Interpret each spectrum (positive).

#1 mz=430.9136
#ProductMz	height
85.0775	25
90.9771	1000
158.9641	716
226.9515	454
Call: Likely salt cluster ion: C6H6O12Na7+. Confidence 0.84. Eluted at 7.7 min.

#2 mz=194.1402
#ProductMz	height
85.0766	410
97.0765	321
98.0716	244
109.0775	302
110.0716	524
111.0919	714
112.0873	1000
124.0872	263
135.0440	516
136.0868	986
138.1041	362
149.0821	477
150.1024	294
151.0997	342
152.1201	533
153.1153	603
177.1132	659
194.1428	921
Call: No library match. No confident formula. Precursor loses NH3 to 177.1132, C2H7N to 149.0821. Small ions: 124.0872 C6H10N3+, 112.0873 C5H10N3+, 111.0919 C6H11N2+, 110.0716 C5H8N3+, 98.0716 C4H8N3+, 97.0765 C5H9N2+, 85.0766 C4H9N2+. Possible markers: 110.0716 (histidine immonium). Eluted at 7.7 min.

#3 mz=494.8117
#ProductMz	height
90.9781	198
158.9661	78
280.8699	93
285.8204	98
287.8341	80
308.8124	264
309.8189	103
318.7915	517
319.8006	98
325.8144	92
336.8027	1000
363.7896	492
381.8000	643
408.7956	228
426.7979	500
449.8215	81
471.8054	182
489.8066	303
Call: Likely inorganic or metal-containing ion. Confidence 0.80. Eluted at 7.7 min.

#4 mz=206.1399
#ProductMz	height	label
80.9484	253
83.0609	193	C4H7N2+ loss of C6H9N3
84.0450	45
107.0606	63	C6H7N2+ loss of C4H9N3
115.9643	232
123.9537	48
124.0870	446	C6H10N3+ loss of C4H6N2
125.0711	68
133.9746	78
148.0868	351	C8H10N3+ loss of C2H6N2
149.0709	213	C6H7N5+•
150.0660	55
164.0933	35
165.1134	1000	C8H13N4+ loss of C2H3N
166.0973	281
184.0014	47
190.0970	75
206.1395	66	C10H16N5+ precursor
Call: Best ion formula, uncertain: C10H16N5+. A better scan would help confirm this. Confidence 0.88. Eluted at 7.7 min.

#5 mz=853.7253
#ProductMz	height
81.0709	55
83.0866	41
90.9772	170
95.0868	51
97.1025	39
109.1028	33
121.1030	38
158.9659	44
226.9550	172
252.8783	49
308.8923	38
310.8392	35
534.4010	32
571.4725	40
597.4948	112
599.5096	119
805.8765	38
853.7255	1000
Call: The ion is C53H98NaO6+. A better scan would help confirm this. Eluted at 7.8 min.

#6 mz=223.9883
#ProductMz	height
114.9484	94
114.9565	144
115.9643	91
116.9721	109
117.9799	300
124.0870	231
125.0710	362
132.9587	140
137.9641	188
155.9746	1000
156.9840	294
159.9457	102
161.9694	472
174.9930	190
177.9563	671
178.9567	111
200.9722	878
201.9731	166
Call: Likely inorganic or metal-containing ion. Confidence 0.80. Eluted at 7.8 min.

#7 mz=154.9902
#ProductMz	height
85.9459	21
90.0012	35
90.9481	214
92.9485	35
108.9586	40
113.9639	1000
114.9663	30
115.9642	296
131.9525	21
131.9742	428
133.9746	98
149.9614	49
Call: Likely inorganic or metal-containing ion. Confidence 0.80. Eluted at 7.8 min.

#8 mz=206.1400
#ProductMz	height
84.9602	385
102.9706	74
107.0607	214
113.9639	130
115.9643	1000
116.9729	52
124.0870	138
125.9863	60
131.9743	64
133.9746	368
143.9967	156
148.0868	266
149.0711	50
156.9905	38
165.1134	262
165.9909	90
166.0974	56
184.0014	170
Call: Best ion formula, uncertain: C10H16N5+. A better scan would help confirm this. Much of the strong signal is not assigned to this ion. Eluted at 7.8 min.

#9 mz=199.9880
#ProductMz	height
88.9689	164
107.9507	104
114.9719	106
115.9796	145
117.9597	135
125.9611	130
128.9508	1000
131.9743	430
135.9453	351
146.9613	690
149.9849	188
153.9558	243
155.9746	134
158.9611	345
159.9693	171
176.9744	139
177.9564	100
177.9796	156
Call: Likely inorganic or metal-containing ion. Confidence 0.80. Eluted at 7.9 min.

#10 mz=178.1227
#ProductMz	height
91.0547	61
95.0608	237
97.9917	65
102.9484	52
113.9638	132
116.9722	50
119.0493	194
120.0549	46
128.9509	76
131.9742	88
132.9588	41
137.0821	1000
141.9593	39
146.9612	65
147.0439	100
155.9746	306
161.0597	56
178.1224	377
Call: Best ion formula, uncertain: C11H16NO+. A better scan would help confirm this. Eluted at 7.9 min.

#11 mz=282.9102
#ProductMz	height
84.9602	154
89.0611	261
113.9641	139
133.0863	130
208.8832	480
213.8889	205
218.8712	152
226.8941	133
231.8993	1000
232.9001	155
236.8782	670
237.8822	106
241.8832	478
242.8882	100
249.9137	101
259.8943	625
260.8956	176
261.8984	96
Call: Likely inorganic or metal-containing ion. Confidence 0.80. Eluted at 7.9 min.

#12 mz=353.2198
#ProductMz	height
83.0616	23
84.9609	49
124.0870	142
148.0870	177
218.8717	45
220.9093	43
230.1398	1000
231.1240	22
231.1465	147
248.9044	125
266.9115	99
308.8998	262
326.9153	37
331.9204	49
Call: Likely magnesium adduct ion: MgC13H35N3O4S+. Confidence 0.71. Eluted at 7.9 min.

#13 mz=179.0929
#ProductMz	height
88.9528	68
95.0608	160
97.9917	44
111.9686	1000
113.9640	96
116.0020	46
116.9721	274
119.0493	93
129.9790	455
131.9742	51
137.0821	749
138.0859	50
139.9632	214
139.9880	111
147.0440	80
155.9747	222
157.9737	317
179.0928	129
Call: Best ion formula, uncertain: C8H11N4O+. The call may need more than this one scan. Much of the strong signal is not assigned to this ion. Eluted at 7.9 min.

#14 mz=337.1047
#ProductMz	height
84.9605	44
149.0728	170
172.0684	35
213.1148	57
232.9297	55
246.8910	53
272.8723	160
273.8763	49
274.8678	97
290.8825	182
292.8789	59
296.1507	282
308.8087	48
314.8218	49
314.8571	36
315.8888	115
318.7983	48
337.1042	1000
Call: Best ion formula, uncertain: C18H18NaO5+. This ion alone may not settle the call. Eluted at 7.9 min.

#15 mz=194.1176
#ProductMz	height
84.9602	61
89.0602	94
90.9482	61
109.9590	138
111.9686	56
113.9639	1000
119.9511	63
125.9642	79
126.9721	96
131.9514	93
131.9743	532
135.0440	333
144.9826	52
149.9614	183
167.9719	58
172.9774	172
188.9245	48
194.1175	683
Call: Best ion formula, uncertain: C11H16NO2+. Much of the strong signal is not assigned to this ion. Eluted at 8.0 min.

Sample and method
MS platform: Q Exactive
Study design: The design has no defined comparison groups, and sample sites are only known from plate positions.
This injection: method: Q Exactive, data-dependent MS/MS; run type: blank
Data set: Wide MS Course Human Habitat Group 1
